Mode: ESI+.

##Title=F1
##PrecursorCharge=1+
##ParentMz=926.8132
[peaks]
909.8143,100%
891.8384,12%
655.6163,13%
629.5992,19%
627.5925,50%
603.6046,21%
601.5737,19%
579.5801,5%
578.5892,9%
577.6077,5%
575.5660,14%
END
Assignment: The ion is C59H108NO6+. Class: Glycerolipids. A better scan would help confirm this. Confidence 0.96. RT 27.6 min.
Fragment ions: 578.5892: C38H76NO2+ | 601.5737: C37H77O5+ | 603.6046: C41H79O2+ | 627.5925: C39H79O5+ | 909.8143: C59H107NO5+•

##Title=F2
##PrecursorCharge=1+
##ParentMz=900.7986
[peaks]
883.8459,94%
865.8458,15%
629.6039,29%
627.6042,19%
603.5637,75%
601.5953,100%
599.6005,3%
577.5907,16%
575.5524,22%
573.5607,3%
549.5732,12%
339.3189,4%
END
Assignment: The ion is C57H106NO6+. A better scan would help confirm this. RT 27.7 min.

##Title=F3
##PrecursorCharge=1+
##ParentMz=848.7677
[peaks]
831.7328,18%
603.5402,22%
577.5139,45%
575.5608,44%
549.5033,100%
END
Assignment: The ion is C53H102NO6+. RT 27.4 min.

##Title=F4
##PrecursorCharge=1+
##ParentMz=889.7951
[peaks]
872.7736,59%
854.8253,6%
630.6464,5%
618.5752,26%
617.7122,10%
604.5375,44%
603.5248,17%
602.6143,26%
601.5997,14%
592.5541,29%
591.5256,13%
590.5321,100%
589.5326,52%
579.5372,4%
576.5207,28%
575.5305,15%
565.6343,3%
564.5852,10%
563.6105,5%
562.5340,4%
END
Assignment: Best ion formula, uncertain: C55H105N2O6+. This ion alone may not settle the call. Confidence 0.79. RT 27.6 min.
Fragment ions: 563.6105: C39H79O+ | 576.5207: C33H70NO6+ | 589.5326: C37H69N2O3+ | 590.5321: C34H72NO6+ | 601.5997: C40H77N2O+ | 603.5248: C38H69NO4+• | 872.7736: C55H102NO6+ (NH3 lost)

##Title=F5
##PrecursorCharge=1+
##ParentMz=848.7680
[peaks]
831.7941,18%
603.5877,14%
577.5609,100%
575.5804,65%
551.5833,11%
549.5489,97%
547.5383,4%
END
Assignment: Best ion formula, uncertain: C53H102NO6+. A better scan would help confirm this. RT 27.6 min.

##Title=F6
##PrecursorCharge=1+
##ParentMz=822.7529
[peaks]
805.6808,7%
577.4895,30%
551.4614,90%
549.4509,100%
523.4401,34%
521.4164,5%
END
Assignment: The ion is C51H100NO6+. Much of the strong signal is not assigned to this ion. RT 27.6 min.

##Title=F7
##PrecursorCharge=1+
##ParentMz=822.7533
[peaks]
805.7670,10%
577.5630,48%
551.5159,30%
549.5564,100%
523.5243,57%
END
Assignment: The ion is C51H100NO6+. A better scan would help confirm this. RT 27.5 min.

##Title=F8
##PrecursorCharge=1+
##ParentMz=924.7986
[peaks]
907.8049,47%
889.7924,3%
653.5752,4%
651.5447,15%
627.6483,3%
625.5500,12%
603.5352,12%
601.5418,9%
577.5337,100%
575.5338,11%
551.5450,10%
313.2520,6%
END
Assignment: Ion C59H106NO6+, likely [M+NH4]+ of C59H102O6; structure open. Class: Glycerolipids. A better scan would help confirm this. Confidence 0.92. RT 27.6 min.
Fragment ions: 313.2520: C22H33O+ | 551.5450: C39H69N+• | 577.5337: C41H69O+ | 601.5418: C36H73O6+ | 603.5352: C39H71O4+ | 651.5447: C39H73NO6+•

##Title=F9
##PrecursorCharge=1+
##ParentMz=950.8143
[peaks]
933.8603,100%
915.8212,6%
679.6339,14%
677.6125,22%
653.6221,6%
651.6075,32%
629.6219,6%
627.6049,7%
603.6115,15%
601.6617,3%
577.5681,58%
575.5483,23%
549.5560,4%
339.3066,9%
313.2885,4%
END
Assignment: Best ion formula, uncertain: C61H108NO6+. RT 27.5 min.

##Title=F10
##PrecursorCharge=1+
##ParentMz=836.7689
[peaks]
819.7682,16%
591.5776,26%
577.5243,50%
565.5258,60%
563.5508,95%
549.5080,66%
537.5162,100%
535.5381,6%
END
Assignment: Best ion formula, uncertain: C52H102NO6+. RT 27.6 min.

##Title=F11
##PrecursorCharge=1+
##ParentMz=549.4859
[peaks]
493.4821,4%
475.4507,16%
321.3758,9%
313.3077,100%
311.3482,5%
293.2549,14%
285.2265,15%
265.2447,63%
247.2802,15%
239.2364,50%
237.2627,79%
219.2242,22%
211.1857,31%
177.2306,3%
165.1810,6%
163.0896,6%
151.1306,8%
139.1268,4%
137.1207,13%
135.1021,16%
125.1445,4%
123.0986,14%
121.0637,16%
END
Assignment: The ion is C35H65O4+. A better scan would help confirm this. RT 27.5 min.

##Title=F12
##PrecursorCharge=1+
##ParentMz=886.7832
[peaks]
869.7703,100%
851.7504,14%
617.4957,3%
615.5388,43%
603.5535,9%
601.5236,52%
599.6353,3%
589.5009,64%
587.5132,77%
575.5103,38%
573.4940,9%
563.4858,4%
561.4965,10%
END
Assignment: Best ion formula, uncertain: C56H104NO6+. A better scan would help confirm this. RT 27.4 min.

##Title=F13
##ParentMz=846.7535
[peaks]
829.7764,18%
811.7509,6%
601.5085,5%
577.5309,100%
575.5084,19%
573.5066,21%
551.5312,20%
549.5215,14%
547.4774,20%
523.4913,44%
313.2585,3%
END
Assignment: Best ion formula, uncertain: C53H100NO6+. RT 27.4 min.

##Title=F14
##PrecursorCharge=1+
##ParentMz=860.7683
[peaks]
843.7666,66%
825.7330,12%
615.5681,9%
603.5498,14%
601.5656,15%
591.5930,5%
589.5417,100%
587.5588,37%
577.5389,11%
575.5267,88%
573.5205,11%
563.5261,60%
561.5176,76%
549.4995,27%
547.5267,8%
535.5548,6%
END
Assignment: The ion is C54H102NO6+. Class: Glycerolipids. A better scan would help confirm this. Confidence 0.98. RT 27.4 min.
Fragment ions: 587.5588: C36H75O5+ | 589.5417: C35H73O6+ | 615.5681: C41H75O3+ | 825.7330: C54H97O5+ (H2O + NH3 lost) | 843.7666: C54H101NO5+•

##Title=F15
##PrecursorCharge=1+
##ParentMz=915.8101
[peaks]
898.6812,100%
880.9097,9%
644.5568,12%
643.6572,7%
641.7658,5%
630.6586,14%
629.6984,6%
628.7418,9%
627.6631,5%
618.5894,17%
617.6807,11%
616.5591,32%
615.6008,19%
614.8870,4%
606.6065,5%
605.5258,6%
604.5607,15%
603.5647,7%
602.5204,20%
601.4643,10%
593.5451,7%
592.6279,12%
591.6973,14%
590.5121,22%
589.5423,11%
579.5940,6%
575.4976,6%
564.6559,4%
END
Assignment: Best ion formula, uncertain: C57H107N2O6+. This ion alone may not settle the call. RT 27.7 min.

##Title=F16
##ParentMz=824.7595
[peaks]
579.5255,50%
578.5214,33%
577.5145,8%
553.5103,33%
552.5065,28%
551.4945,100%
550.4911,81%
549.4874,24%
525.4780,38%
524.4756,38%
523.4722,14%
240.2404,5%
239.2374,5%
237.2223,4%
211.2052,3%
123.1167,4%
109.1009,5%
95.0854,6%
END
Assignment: The ion is C51H100NO6+. What was isolated is the M+2 isotope of that ion. RT 27.5 min.

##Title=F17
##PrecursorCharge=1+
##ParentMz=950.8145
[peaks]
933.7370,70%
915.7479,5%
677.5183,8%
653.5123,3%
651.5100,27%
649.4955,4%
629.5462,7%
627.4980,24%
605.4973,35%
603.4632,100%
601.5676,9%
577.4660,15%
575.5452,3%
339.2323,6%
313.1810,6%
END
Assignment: Ion C61H108NO6+, likely [M+NH4]+ of C61H104O6; structure open. RT 27.6 min.

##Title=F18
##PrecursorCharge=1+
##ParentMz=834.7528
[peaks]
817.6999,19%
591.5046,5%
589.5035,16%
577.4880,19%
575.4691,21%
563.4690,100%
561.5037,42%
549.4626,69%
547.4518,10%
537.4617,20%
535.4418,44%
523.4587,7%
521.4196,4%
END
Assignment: Best ion formula, uncertain: C52H100NO6+. RT 27.3 min.

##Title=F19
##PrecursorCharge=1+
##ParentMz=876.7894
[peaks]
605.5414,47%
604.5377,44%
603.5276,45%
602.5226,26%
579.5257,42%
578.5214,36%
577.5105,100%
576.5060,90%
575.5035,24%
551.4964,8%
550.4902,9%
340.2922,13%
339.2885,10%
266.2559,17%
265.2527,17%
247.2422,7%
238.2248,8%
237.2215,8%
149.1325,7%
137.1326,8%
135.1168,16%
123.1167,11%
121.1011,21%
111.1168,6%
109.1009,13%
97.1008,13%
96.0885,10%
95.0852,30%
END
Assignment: Best ion formula, uncertain: C55H104NO6+. What was isolated is the M+2 isotope of that ion. RT 27.6 min.

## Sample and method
Source: Homo sapiens
Instrument: LTQ Orbitrap Velos
Study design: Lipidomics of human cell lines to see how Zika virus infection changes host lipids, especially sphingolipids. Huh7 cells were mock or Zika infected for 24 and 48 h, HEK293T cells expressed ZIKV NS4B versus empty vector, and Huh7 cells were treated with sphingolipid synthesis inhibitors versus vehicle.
Time: 48 h post infection
Strain: Huh7 cell line
Treatment: mock infection
Material: cultured cells (lipid extract)
Method: positive ion mode lipidomics, LC-MS/MS
Title: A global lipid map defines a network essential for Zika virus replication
